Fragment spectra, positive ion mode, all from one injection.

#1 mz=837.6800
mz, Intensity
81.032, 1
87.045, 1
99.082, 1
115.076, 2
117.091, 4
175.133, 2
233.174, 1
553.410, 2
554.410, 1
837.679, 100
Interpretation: Small ions: 117.091 C6H13O2+, 115.076 C6H11O2+, 87.045 C4H7O2+. Retention time: 7.5 min.

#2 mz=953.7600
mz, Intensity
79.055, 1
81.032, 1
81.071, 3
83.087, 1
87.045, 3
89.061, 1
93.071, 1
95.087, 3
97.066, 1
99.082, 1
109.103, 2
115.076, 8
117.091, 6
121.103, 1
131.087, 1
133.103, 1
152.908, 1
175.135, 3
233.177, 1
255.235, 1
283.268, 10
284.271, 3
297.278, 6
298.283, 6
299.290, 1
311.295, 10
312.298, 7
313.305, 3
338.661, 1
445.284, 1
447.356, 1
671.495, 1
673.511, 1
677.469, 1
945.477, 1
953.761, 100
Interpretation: Small ions: 117.091 C6H13O2+, 115.076 C6H11O2+. Retention time: 7.3 min.

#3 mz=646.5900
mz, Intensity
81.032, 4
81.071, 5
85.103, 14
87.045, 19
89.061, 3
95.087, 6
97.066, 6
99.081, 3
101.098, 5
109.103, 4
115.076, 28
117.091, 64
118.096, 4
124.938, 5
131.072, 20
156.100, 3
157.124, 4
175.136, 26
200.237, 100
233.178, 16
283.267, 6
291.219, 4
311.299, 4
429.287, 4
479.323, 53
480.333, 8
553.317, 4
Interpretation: Small ions: 117.091 C6H13O2+, 115.076 C6H11O2+. Retention time: 7.3 min.

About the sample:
Sample origin: Homo sapiens
Acquired on: Q Exactive
Study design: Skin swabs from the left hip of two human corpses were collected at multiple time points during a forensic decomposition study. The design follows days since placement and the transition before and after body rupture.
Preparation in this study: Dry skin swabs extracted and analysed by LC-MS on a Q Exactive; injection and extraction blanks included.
Sample metadata: material: skin swab, left hip (dry swab); time: 18 days since placement; clinical group: post rupture
Data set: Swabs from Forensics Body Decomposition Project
